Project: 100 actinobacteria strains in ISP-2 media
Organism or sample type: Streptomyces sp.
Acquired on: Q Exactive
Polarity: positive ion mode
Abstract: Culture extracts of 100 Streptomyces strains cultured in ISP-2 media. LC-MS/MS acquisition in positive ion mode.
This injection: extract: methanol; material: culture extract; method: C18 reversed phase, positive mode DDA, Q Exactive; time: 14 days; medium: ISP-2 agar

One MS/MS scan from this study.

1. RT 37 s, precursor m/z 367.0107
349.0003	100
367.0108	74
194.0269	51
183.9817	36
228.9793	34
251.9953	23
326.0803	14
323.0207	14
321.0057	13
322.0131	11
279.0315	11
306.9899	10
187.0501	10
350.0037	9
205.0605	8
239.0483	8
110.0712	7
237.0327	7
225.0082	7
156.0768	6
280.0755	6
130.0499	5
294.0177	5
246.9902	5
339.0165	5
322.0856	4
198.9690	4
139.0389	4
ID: Neutral losses: H2O to 349.0003, CO2 to 323.0207, CH2O2 to 321.0057, C2H4O2 to 306.9899. Fragments with one fitting formula: 156.0768 C6H10N3O2+, 130.0499 C5H8NO3+, 110.0712 C5H8N3+. Formula candidates: C11H12KN4O6S+, score 0.12.
